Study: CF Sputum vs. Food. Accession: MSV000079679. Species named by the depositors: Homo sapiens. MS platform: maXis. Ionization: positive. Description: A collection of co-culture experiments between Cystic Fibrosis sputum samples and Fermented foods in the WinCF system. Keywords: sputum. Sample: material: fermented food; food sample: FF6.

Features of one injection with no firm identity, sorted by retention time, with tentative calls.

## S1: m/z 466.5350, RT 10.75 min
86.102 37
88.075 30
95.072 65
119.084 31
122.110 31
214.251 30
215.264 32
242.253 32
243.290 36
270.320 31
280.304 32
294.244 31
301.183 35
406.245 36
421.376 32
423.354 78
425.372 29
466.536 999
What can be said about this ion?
Ion formula probably C32H68N+.

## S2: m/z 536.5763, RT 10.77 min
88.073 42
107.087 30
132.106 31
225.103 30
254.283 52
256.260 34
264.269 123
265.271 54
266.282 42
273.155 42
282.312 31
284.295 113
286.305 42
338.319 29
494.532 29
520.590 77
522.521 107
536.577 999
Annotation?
Ion formula probably C36H74NO+.

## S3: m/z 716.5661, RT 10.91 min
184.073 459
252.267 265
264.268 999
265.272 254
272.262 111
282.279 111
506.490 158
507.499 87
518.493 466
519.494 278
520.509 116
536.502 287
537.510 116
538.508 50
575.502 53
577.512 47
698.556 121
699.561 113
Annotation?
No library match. No confident formula. Neutral losses: H2O to 698.556, C6H12O6 to 536.502.

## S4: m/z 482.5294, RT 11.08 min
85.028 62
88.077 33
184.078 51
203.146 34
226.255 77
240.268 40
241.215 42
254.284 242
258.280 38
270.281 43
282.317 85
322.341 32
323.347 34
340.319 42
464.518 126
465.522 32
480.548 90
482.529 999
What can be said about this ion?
Composition C32H68NO+; not identified further. A better scan would help confirm this.

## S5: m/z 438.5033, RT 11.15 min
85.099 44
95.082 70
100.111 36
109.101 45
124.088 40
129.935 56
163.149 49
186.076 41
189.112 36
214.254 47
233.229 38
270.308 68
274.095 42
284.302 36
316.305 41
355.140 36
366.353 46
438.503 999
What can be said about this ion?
Ion formula probably C30H64N+.

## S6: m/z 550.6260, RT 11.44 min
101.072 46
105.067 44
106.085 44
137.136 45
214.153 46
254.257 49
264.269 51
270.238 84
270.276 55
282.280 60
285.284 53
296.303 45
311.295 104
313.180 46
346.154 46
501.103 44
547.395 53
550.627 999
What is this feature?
Ion formula probably C38H80N+. A better scan would help confirm this.

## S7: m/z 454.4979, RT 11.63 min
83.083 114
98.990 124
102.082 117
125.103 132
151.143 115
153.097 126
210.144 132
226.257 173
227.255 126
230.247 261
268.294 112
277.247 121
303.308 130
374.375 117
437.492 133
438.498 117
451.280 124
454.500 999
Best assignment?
Ion formula probably C30H64NO+. A better scan would help confirm this. Some main peaks are unassigned, so the spectrum may be mixed.

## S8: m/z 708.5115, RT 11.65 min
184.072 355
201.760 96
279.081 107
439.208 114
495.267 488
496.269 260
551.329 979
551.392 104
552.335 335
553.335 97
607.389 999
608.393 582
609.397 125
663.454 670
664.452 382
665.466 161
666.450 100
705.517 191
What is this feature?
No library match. No confident formula. Neutral losses: C2H7N to 663.454.

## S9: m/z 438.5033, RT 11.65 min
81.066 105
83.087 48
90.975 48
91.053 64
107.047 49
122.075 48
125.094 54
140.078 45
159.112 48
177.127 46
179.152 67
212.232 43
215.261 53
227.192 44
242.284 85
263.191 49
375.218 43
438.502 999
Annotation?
Ion formula probably C30H64N+.

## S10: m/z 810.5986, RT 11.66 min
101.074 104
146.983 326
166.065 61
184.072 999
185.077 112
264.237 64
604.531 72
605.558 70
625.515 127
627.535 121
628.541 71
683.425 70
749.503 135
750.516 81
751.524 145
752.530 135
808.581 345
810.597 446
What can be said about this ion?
Ion formula probably C46H85NO8P+. A better scan would help confirm this.

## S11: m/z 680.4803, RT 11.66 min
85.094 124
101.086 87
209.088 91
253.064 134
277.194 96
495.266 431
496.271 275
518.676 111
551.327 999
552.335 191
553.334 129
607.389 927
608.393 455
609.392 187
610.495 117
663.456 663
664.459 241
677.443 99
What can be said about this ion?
Ion formula probably C42H67NO4P+.

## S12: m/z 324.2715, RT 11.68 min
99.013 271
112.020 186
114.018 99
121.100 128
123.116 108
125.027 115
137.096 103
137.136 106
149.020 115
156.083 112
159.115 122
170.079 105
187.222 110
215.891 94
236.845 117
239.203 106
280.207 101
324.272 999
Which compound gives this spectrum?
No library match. No confident formula. Low-mass fragments fit 114.018 C4H4NO3+.

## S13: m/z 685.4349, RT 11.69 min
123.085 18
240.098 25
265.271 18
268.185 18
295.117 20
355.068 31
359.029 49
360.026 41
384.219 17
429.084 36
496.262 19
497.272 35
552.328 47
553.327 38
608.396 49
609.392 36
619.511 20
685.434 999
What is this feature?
Ion formula probably C42H63NaO4P+. This ion alone may not settle the call.

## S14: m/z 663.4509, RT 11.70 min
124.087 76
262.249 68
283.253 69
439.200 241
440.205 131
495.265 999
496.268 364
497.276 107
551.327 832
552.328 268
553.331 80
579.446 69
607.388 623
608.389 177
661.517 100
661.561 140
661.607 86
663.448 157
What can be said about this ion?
Composition C42H64O4P+; not identified further. A better scan would help confirm this.

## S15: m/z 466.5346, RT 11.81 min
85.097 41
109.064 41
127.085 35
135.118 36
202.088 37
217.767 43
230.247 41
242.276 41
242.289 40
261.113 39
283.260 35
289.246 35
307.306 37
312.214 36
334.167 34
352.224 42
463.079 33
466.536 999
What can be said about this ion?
Ion formula probably C32H68N+. A better scan would help confirm this.

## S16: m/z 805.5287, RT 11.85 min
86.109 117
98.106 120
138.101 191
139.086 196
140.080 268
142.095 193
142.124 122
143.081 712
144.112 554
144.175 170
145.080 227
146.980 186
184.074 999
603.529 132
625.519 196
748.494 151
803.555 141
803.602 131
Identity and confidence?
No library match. No confident formula. Low-mass fragments fit 144.175 C9H22N+, 143.081 C6H11N2O2+.

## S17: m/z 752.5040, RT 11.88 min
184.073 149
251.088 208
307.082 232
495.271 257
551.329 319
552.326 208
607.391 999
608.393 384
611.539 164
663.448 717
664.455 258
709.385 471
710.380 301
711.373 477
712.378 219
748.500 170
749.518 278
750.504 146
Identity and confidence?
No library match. No confident formula.

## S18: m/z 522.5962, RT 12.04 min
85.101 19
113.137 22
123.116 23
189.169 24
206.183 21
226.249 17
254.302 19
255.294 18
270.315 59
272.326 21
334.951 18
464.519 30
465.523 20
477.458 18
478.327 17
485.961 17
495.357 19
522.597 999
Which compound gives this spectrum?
Ion formula probably C36H76N+.

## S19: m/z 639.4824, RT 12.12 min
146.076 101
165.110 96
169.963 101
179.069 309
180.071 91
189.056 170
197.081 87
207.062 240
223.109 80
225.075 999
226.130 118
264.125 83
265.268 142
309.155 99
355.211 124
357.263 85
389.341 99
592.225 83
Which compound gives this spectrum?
Ion formula probably C37H67O8+. This ion alone may not settle the call.

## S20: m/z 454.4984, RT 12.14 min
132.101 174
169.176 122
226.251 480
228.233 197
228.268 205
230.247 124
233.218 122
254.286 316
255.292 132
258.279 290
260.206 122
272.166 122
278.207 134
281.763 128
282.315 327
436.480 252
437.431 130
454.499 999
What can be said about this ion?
Ion formula probably C30H64NO+.

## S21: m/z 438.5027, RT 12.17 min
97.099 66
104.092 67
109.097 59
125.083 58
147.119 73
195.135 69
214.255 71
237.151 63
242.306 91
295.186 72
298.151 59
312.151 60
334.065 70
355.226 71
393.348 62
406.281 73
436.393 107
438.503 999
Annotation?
Ion formula probably C30H64N+.

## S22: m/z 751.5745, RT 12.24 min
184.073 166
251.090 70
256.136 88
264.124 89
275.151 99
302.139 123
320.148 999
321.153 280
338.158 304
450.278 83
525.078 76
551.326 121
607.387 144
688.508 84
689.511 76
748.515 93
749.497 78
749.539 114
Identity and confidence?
Ion formula probably C43H80N2O6P+.

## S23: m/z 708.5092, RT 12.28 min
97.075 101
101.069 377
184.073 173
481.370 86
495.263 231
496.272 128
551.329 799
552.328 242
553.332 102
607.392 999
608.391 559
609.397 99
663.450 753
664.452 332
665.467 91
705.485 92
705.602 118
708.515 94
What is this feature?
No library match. Ranked ion formulas (unconfirmed): C37H76NO7P2+, score 0.11. Neutral losses: C2H7N to 663.450.

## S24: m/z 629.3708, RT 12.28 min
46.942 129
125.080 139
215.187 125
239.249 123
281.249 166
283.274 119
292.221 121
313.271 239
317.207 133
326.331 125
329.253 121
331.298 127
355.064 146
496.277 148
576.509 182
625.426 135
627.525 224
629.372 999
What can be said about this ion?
Ion formula probably C38H55NaO4P+. This ion alone may not settle the call. Some main peaks are unassigned, so the spectrum may be mixed.

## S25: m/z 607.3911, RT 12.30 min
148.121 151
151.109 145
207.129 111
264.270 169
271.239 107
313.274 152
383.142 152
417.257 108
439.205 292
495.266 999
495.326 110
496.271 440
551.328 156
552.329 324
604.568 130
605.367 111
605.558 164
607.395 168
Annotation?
Ion formula probably C38H56O4P+. A better scan would help confirm this.
